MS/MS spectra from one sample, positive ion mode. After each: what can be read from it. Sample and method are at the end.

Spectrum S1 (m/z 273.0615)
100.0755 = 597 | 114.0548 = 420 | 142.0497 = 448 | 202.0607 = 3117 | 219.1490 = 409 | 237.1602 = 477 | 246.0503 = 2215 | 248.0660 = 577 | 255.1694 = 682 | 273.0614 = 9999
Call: Tentative composition C12H9N4O4+. Likely class: Pteridines and derivatives. Retention 2.5 min.
Candidates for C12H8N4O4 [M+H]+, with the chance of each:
- 5-methyl-[1,3]benzodioxolo[5,6-g]pteridine-7,9-dione, Cn1c2nc(=O)[nH]c(=O)c-2nc2cc3c(cc21)OCO3 15%
- 8-methyl-2,4-dioxo-1H-benzo[g]pteridine-7-carboxylic acid, Cc1cc2nc3[nH]c(=O)[nH]c(=O)c3nc2cc1C(=O)O 6%
- 7-methyl-2,4-dioxo-1H-benzo[g]pteridine-8-carboxylic acid, Cc1cc2nc3c(=O)[nH]c(=O)[nH]c3nc2cc1C(=O)O 6%
- 10-methyl-2,4-dioxobenzo[g]pteridine-7-carboxylic acid, Cn1c2nc(=O)[nH]c(=O)c-2nc2cc(C(=O)O)ccc21 3%
- not listed 70%
Peak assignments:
- 273.0614: C12H9N4O4+ (precursor)
- 246.0503: C11H8N3O4+
- 202.0607: C10H8N3O2+

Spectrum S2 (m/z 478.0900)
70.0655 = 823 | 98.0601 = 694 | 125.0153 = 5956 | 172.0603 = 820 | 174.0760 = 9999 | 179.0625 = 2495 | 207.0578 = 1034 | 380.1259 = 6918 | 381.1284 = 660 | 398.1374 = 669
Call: Low-mass fragments fit 98.0601 C5H8NO+, 70.0655 C4H8N+. No formula scored well. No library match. Retention 2.6 min.

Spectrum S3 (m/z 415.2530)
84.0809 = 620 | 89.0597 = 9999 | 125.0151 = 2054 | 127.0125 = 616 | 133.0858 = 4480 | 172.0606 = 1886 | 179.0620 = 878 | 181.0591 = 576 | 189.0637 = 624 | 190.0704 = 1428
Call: [M+H]+ of C18H38O10, probably Nonaethylene glycol, OCCOCCOCCOCCOCCOCCOCCOCCOCCO. A better scan would help confirm this. Retention 2.6 min.
Candidates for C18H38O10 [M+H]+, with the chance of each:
- Nonaethylene glycol, OCCOCCOCCOCCOCCOCCOCCOCCOCCO 86%
- not listed 14%
Peak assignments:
- 133.0858: C6H13O3+
- 89.0597: C4H9O2+

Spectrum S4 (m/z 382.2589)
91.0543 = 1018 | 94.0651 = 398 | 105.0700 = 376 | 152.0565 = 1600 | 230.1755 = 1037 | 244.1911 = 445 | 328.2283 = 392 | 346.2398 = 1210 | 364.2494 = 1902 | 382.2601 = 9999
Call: Ion C21H36NO5+, likely [M+H]+ of C21H35NO5; structure open. Retention 2.7 min.
Peak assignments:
- 382.2601: C21H36NO5+ (precursor)
- 364.2494: C21H34NO4+
- 328.2283: C21H30NO2+
- 244.1911: C13H26NO3+
- 230.1755: C12H24NO3+
- 105.0700: C8H9+
- 94.0651: C6H8N+
- 91.0543: C7H7+

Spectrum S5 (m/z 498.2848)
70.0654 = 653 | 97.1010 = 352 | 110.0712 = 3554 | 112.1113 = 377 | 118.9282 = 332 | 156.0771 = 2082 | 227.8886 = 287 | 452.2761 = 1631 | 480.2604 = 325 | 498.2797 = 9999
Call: Low-mass fragments fit 112.1113 C7H14N+, 110.0712 C5H8N3+, 97.1010 C7H13+, 70.0654 C4H8N+. Possible markers: 110.0712 (histidine immonium), 70.0654 (proline immonium). No formula scored well. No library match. Retention 2.8 min.

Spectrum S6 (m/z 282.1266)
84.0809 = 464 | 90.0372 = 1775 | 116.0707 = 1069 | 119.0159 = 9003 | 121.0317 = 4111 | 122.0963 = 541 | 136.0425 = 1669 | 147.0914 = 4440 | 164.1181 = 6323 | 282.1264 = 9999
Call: Formula candidates: C13H20N3O2S+ (92% of fragment height). Top candidate: [M+H]+ of C13H19N3O2S. Under C13H20N3O2S+: peaks explained: 164.1181 C9H14N3+, 147.0914 C9H11N2+, 136.0425 C4H10NO2S+, 122.0963 C8H12N+, 121.0317 C4H9O2S+, 119.0159 C4H7O2S+, 116.0707 C5H10NO2+, 90.0372 C3H8NS+, 84.0809 C5H10N+. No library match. Retention 2.8 min.

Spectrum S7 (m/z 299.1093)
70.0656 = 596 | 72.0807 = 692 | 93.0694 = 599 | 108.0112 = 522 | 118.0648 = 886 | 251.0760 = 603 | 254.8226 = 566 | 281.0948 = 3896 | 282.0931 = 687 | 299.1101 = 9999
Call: Low-mass fragments fit 118.0648 C8H8N+, 93.0694 C7H9+, 72.0807 C4H10N+, 70.0656 C4H8N+. Possible markers: 70.0656 (proline immonium). No formula scored well. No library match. Retention 2.8 min.

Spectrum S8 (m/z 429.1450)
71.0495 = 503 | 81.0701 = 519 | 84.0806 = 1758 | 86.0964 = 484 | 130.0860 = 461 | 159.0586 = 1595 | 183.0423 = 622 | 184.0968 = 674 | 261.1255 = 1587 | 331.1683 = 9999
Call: Ion C15H30N2O8PS+, likely [M+H]+ of C15H29N2O8PS; structure open. Retention 2.9 min.
Candidates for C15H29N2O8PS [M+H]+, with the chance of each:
- butanoyl-4'-phosphopantetheine, CCCC(=O)SCCNC(=O)CCNC(=O)C(O)C(C)(C)COP(=O)(O)O 37%
- not listed 63%
Peak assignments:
- 331.1683: C15H27N2O4S+
- 184.0968: C9H14NO3+
- 159.0586: C6H11N2OS+
- 130.0860: C6H12NO2+
- 86.0964: C5H12N+
- 84.0806: C5H10N+
- 81.0701: C6H9+
- 71.0495: C4H7O+

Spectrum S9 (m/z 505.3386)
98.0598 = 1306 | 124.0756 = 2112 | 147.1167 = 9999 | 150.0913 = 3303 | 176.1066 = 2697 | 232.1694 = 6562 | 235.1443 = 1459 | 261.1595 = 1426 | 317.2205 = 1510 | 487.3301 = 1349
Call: Losses from the precursor: H2O to 487.3301. Low-mass fragments fit 150.0913 C9H12NO+, 147.1167 C11H15+, 124.0756 C7H10NO+. Formula candidates: C27H45N4O5+ (89% of fragment height). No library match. Retention 2.9 min.

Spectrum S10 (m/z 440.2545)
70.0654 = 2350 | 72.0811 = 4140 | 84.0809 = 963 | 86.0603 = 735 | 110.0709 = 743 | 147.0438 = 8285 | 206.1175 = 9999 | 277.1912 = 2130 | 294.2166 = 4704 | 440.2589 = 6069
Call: Low-mass fragments fit 110.0709 C5H8N3+, 86.0603 C4H8NO+, 84.0809 C5H10N+, 72.0811 C4H10N+, 70.0654 C4H8N+. Possible markers: 70.0654 (proline immonium). Formula candidates: C25H34N3O4+ (76% of fragment height). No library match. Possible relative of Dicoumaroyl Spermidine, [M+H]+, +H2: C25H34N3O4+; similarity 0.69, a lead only. Retention 2.9 min.

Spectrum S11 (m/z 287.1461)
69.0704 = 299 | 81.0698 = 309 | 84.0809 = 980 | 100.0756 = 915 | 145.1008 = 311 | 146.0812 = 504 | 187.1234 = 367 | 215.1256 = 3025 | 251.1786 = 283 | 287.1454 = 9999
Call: Low-mass fragments fit 145.1008 C11H13+, 100.0756 C5H10NO+, 84.0809 C5H10N+, 81.0698 C6H9+, 69.0704 C5H9+. Possible markers: 84.0809 (lysine or pipecolate immonium). No formula scored well. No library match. Retention 3.0 min.

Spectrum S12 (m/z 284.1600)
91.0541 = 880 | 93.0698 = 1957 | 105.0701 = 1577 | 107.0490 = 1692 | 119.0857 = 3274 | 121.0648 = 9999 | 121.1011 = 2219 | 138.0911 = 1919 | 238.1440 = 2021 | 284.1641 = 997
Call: Formula candidates: C13H22N3O4+ (97% of fragment height). Top candidate: [M+H]+ of C13H21N3O4. Under C13H22N3O4+: assigned ions: 138.0911 C8H12NO+, 121.1011 C9H13+, 121.0648 C8H9O+, 119.0857 C9H11+, 107.0490 C7H7O+, 105.0701 C8H9+, 93.0698 C7H9+, 91.0541 C7H7+. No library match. Retention 3.1 min.

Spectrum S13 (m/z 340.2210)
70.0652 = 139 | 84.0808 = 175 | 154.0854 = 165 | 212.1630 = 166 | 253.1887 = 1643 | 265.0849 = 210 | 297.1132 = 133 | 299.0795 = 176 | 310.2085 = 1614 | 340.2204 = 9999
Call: Low-mass fragments fit 84.0808 C5H10N+, 70.0652 C4H8N+. No formula scored well. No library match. Retention 3.1 min.

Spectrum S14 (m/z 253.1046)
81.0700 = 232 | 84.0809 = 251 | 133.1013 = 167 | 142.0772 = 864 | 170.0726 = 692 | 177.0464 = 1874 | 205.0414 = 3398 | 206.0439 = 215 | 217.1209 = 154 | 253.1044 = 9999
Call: Tentative composition C11H18NaO5+. This ion alone may not settle the call. Retention 3.1 min.

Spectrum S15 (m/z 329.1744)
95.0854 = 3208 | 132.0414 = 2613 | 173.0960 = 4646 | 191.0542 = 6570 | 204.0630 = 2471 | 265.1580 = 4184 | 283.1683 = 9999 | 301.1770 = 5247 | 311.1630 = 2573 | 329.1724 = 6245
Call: Losses from the precursor: H2O to 311.1630, CH2O2 to 283.1683, CH2O2 + H2O to 265.1580. Low-mass fragments fit 95.0854 C7H11+. No formula scored well. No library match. Retention 3.1 min.

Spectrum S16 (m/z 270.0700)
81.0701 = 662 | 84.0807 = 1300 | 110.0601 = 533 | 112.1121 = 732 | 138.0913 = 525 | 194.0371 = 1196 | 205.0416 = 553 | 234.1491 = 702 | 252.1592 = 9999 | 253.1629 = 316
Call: No formula scored well. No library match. Retention 3.1 min.

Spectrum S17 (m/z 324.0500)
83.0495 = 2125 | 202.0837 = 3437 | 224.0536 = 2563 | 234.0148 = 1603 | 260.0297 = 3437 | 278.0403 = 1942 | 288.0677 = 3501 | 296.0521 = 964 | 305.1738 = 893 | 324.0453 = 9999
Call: Low-mass fragments fit 83.0495 C5H7O+. No formula scored well. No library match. Retention 3.2 min.

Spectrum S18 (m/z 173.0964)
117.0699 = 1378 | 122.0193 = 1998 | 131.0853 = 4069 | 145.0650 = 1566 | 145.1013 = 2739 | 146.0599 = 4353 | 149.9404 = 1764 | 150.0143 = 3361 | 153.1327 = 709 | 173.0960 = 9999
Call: The ion is C12H13O+. Retention 3.2 min.

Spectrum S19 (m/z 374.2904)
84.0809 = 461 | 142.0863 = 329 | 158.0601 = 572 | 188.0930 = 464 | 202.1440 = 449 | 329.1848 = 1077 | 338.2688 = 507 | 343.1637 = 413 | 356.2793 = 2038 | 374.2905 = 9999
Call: Ion C20H40NO5+, likely [M+H]+ of C20H39NO5; structure open. A better scan would help confirm this. Retention 3.3 min.
Candidates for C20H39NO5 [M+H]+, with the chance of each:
- CCC1OC(=O)C(C)CC(C)CC(C)(O)CC(C)CN(C)C(O)C1(C)O 7%
- CC1CN(C)C(C)C(O)C(C)(O)C(C)OC(=O)C(C)CCCC(C)(O)C1 6%
- CCC1OC(=O)C(C)CC(C)CC(C)(O)CCCN(C)C(C)C(O)C1O 5%
- CC1CC(C)C(=O)OCC(C)(O)C(O)C(C)N(C)CC(C)CC(C)(O)C1 5%
- CCC1OC(=O)C(C)CCCC(O)CC(C)CN(C)C(C)C(O)C1(C)O 3%
- not listed 74%
Peak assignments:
- 374.2905: C20H40NO5+ (precursor)
- 356.2793: C20H38NO4+
- 338.2688: C20H36NO3+
- 202.1440: C10H20NO3+
- 142.0863: C7H12NO2+
- 84.0809: C5H10N+

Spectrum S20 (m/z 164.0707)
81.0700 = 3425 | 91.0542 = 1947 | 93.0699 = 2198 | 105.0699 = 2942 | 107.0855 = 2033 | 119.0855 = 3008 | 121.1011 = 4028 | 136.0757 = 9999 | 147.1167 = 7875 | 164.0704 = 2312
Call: Tentative composition C9H10NO2+. Retention 3.4 min.
Peak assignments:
- 164.0704: C9H10NO2+ (precursor)
- 136.0757: C8H10NO+
- 105.0699: C8H9+
- 93.0699: C7H9+
- 91.0542: C7H7+
- 81.0700: C6H9+

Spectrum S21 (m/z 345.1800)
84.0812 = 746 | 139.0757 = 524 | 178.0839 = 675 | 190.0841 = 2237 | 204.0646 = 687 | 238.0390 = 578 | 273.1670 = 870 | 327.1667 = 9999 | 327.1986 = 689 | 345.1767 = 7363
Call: Low-mass fragments fit 139.0757 C8H11O2+, 84.0812 C5H10N+. No formula scored well. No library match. Retention 3.4 min.

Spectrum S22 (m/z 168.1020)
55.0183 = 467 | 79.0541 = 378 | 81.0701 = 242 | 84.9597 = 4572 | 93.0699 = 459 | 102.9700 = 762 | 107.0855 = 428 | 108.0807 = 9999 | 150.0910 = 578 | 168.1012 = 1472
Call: Tentative composition C9H14NO2+. Retention 3.5 min.
Peak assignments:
- 168.1012: C9H14NO2+ (precursor)
- 150.0910: C9H12NO+
- 108.0807: C7H10N+
- 107.0855: C8H11+
- 93.0699: C7H9+
- 55.0183: C3H3O+

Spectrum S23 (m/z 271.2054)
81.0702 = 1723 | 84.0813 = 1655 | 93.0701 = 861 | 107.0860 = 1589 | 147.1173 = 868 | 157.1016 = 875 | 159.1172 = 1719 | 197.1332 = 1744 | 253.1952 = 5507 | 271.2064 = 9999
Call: Losses from the precursor: H2O to 253.1952. Low-mass fragments fit 159.1172 C12H15+, 157.1016 C12H13+, 147.1173 C11H15+, 107.0860 C8H11+, 93.0701 C7H9+, 81.0702 C6H9+. No formula scored well. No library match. Retention 3.6 min.

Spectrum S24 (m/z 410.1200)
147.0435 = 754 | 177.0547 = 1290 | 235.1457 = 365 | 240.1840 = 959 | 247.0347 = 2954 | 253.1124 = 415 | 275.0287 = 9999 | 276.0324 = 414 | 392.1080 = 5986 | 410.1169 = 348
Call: Formula candidates: C18H24N3O4S2+ (83% of fragment height). Top candidate: [M+H]+ of C18H23N3O4S2. Under C18H24N3O4S2+: fragments: 392.1080 C18H22N3O3S2+, 247.0347 C12H11N2S2+, 177.0547 C10H9O3+, 147.0435 C9H7O2+. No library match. Retention 3.6 min.

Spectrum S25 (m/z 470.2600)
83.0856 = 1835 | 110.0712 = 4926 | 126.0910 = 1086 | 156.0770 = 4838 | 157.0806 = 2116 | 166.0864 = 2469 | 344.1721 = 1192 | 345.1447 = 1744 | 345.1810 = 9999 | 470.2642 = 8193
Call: Low-mass fragments fit 110.0712 C5H8N3+, 83.0856 C6H11+. Possible markers: 110.0712 (histidine immonium). No formula scored well. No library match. Retention 3.7 min.

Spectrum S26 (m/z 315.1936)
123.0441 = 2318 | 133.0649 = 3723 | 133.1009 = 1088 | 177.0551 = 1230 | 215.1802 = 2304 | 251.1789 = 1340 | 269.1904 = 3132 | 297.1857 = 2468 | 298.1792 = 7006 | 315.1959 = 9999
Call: Tentative composition C20H27O3+. A better scan would help confirm this. Retention 3.7 min.
Peak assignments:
- 315.1959: C20H27O3+ (precursor)
- 297.1857: C20H25O2+
- 269.1904: C19H25O+
- 251.1789: C19H23+
- 215.1802: C16H23+
- 177.0551: C10H9O3+
- 133.1009: C10H13+
- 133.0649: C9H9O+
- 123.0441: C7H7O2+

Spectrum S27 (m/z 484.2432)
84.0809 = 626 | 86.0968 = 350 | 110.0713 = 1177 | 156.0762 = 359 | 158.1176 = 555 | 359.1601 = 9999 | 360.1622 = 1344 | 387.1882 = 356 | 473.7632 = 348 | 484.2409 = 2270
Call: Low-mass fragments fit 158.1176 C8H16NO2+, 110.0713 C5H8N3+, 84.0809 C5H10N+. No formula scored well. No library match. Retention 3.8 min.

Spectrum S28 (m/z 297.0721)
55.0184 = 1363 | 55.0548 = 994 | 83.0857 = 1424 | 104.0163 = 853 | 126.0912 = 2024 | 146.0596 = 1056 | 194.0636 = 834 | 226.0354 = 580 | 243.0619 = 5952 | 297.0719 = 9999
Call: Formula candidates: C13H17N2O2S2+ (86% of fragment height); C12H13N2O7+ (70% of fragment height). Top candidate: [M+H]+ of C13H16N2O2S2. Under C13H17N2O2S2+: fragments: 243.0619 C10H15N2OS2+, 226.0354 C10H12NOS2+, 194.0636 C10H12NOS+, 146.0596 C9H8NO+, 126.0912 C7H12NO+, 104.0163 C3H6NOS+, 83.0857 C6H11+, 55.0548 C4H7+, 55.0184 C3H3O+. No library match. Retention 3.9 min.

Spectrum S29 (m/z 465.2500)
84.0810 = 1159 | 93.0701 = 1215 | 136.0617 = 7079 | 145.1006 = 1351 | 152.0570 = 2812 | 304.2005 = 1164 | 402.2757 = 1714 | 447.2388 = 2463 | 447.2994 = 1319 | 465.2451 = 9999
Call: Losses from the precursor: H2O to 447.2388. Low-mass fragments fit 145.1006 C11H13+, 136.0617 C5H6N5+, 93.0701 C7H9+, 84.0810 C5H10N+. Possible markers: 136.0617 (protonated adenine), 84.0810 (lysine or pipecolate immonium). No formula scored well. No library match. Retention 4.0 min.

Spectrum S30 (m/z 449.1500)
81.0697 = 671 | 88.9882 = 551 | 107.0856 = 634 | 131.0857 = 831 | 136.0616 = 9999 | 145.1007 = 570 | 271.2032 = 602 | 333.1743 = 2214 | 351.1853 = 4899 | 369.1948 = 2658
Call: Losses from the precursor: SO3 to 369.1948. Low-mass fragments fit 145.1007 C11H13+, 136.0616 C5H6N5+, 131.0857 C10H11+, 107.0856 C8H11+, 81.0697 C6H9+. Possible markers: 136.0616 (protonated adenine). No formula scored well. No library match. Retention 4.1 min.

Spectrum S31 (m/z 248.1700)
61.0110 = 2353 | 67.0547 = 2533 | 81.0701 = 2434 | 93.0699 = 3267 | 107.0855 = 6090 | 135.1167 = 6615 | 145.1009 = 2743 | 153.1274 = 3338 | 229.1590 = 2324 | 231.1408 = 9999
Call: No formula scored well. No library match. Retention 4.1 min.

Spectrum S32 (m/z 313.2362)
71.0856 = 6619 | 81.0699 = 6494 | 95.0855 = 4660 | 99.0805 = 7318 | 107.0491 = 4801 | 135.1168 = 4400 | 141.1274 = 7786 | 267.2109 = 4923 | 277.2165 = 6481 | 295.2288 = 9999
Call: The ion is C18H33O4+. Retention 4.2 min.
Peak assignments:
- 277.2165: C18H29O2+
- 141.1274: C9H17O+
- 135.1168: C10H15+
- 107.0491: C7H7O+
- 99.0805: C6H11O+
- 95.0855: C7H11+
- 81.0699: C6H9+
- 71.0856: C5H11+

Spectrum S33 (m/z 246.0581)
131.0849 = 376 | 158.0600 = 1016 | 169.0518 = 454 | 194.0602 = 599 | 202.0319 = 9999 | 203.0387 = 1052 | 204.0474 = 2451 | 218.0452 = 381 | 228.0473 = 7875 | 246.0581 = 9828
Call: Ion C13H12NO2S+, likely [M+H]+ of C13H11NO2S; structure open. Retention 4.2 min.
Peak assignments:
- 246.0581: C13H12NO2S+ (precursor)
- 228.0473: C13H10NOS+
- 204.0474: C11H10NOS+
- 202.0319: C11H8NOS+
- 194.0602: C13H8NO+
- 158.0600: C10H8NO+

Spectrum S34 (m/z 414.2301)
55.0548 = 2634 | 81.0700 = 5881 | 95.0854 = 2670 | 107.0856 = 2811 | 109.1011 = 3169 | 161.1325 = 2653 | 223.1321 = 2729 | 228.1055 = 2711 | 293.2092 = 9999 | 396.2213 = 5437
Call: Tentative composition C21H36NO5S+. Retention 4.3 min.
Peak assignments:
- 396.2213: C21H34NO4S+
- 228.1055: C11H18NO2S+
- 223.1321: C13H19O3+
- 161.1325: C12H17+
- 109.1011: C8H13+
- 107.0856: C8H11+
- 95.0854: C7H11+
- 81.0700: C6H9+
- 55.0548: C4H7+

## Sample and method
Organism: Mus musculus
MS platform: Q Exactive
This injection: latitude and longitude as deposited: 42.06 N, 87.67 W; sleep: sleep deprivation; material: stool; method: C18 reverse phase, positive mode, Q Exactive; treatment: BBS (control); strain: C57BL/6N; extract: methanol-water (1:1); time: surgery
Dataset: ONR Primary - Stool
Tags: sleep, GNPS, ONR, Stool, Metabolomics
Accession: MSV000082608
